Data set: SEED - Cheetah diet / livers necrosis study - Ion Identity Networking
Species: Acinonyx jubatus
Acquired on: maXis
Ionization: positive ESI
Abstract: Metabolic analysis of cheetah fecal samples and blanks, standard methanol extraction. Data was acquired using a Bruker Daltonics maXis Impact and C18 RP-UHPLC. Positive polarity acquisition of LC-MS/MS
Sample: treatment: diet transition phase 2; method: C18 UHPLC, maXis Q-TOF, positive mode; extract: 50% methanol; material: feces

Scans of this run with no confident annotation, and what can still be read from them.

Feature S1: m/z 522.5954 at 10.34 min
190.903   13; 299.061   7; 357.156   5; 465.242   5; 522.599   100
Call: Tentative composition C36H76N+. This scan alone may not settle the call.

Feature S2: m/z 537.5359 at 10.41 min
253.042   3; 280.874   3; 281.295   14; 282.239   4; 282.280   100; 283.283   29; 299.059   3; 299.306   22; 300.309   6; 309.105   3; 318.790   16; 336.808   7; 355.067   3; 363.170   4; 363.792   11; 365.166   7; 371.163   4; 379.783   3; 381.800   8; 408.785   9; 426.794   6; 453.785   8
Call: Tentatively N-[2-(hexadecanoylamino)ethyl]hexadecanamide, CCCCCCCCCCCCCCCC(=O)NCCNC(=O)CCCCCCCCCCCCCCC or a related isomer (C34H68N2O2, [M+H]+). Likely class: Fatty Acyls.
Peaks: 282.280 C18H36NO+ | 299.306 C18H39N2O+
Ranked candidates for C34H68N2O2 [M+H]+: N-[2-(hexadecanoylamino)ethyl]hexadecanamide, CCCCCCCCCCCCCCCC(=O)NCCNC(=O)CCCCCCCCCCCCCCC (0.64) | none of these (0.36)

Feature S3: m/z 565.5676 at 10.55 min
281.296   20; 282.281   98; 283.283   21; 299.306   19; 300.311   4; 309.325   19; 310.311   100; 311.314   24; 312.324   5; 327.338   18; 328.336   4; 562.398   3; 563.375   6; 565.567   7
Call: [M+H]+ of C36H72N2O2; probably N-[2-(hexadecanoylamino)ethyl]octadecanamide, CCCCCCCCCCCCCCCCCC(=O)NCCNC(=O)CCCCCCCCCCCCCCC or a near isomer. Likely class: Fatty Acyls.
Peaks: 281.296 C18H37N2+ | 282.281 C18H36NO+ | 299.306 C18H39N2O+ | 310.311 C20H40NO+ | 327.338 C20H43N2O+ | 565.567 C36H73N2O2+ precursor
Ranked candidates for C36H72N2O2 [M+H]+: N-[2-(hexadecanoylamino)ethyl]octadecanamide, CCCCCCCCCCCCCCCCCC(=O)NCCNC(=O)CCCCCCCCCCCCCCC (0.73) | none of these (0.27)

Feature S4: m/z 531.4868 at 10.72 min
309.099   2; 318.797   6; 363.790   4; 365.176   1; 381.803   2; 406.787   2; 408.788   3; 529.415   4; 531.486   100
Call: Composition C32H64N2NaO2+; not identified further. This ion alone may not settle the call.

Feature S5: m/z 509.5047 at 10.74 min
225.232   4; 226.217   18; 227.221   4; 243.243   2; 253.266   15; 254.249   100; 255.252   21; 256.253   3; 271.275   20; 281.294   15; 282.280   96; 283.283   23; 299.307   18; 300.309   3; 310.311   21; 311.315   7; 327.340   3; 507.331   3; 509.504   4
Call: Tentatively N-[2-(tetradecanoylamino)ethyl]hexadecanamide, CCCCCCCCCCCCCCCC(=O)NCCNC(=O)CCCCCCCCCCCCC or a related isomer (C32H64N2O2, [M+H]+). Likely class: Fatty Acyls.
Peaks: 225.232 C14H29N2+ | 226.217 C14H28NO+ | 253.266 C16H33N2+ | 254.249 C16H32NO+ | 271.275 C16H35N2O+ | 282.280 C18H36NO+ | 299.307 C18H39N2O+ | 310.311 C20H40NO+ | 509.504 C32H65N2O2+ precursor
Ranked candidates for C32H64N2O2 [M+H]+: N-[2-(tetradecanoylamino)ethyl]hexadecanamide, CCCCCCCCCCCCCCCC(=O)NCCNC(=O)CCCCCCCCCCCCC (0.50) | none of these (0.50)

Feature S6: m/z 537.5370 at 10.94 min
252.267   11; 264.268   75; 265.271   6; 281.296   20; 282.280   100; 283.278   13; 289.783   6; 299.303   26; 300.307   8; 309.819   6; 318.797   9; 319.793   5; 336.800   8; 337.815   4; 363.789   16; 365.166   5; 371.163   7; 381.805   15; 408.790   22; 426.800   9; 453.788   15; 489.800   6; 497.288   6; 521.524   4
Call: Tentatively N-[2-(hexadecanoylamino)ethyl]hexadecanamide, CCCCCCCCCCCCCCCC(=O)NCCNC(=O)CCCCCCCCCCCCCCC or a related isomer (C34H68N2O2, [M+H]+). Likely class: Fatty Acyls. This scan alone may not settle the call.
Peaks: 264.268 C18H34N+ | 281.296 C18H37N2+ | 282.280 C18H36NO+
Ranked candidates for C34H68N2O2 [M+H]+: N-[2-(hexadecanoylamino)ethyl]hexadecanamide, CCCCCCCCCCCCCCCC(=O)NCCNC(=O)CCCCCCCCCCCCCCC (0.68) | none of these (0.32)

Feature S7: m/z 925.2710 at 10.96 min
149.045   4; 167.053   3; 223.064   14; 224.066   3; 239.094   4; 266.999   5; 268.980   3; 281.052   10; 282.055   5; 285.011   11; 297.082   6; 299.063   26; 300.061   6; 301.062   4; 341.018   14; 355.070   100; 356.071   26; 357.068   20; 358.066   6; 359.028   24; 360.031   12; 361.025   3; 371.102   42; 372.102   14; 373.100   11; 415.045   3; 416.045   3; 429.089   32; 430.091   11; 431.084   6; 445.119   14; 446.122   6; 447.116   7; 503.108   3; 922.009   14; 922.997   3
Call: Reads as siloxane background ion.

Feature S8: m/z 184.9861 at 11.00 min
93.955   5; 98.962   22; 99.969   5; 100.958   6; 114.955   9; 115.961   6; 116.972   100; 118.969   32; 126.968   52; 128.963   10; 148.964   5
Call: Reads as inorganic or metal-containing ion.

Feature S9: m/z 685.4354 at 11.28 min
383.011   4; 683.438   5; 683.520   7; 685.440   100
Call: Composition C42H63NaO4P+; not identified further. This ion alone may not settle the call.

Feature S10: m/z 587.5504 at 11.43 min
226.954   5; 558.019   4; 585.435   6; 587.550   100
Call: Reads as inorganic or metal-containing ion. This scan alone may not settle the call.

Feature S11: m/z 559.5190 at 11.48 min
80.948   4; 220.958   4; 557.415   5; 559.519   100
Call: Composition C34H68N2NaO2+; not identified further. This ion alone may not settle the call.

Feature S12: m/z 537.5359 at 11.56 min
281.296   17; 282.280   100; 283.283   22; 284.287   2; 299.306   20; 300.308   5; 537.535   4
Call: Tentatively N-[2-(hexadecanoylamino)ethyl]hexadecanamide, CCCCCCCCCCCCCCCC(=O)NCCNC(=O)CCCCCCCCCCCCCCC or a related isomer (C34H68N2O2, [M+H]+). Likely class: Fatty Acyls.
Peaks: 281.296 C18H37N2+ | 282.280 C18H36NO+ | 299.306 C18H39N2O+ | 537.535 C34H69N2O2+ precursor
Ranked candidates for C34H68N2O2 [M+H]+: N-[2-(hexadecanoylamino)ethyl]hexadecanamide, CCCCCCCCCCCCCCCC(=O)NCCNC(=O)CCCCCCCCCCCCCCC (0.68) | none of these (0.32)

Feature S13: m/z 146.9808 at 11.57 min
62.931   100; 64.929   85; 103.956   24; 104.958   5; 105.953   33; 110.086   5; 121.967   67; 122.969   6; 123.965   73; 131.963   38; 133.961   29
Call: Reads as inorganic or metal-containing ion.

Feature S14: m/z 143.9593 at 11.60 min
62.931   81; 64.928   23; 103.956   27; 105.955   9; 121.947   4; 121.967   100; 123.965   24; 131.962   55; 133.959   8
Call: Reads as inorganic or metal-containing ion.

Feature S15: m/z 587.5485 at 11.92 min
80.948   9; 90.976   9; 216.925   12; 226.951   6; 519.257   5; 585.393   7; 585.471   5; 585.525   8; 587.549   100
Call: Reads as inorganic or metal-containing ion.

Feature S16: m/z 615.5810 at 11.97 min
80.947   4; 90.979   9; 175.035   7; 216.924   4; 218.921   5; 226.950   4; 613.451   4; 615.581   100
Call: Composition C38H76N2NaO2+; not identified further. This ion alone may not settle the call.
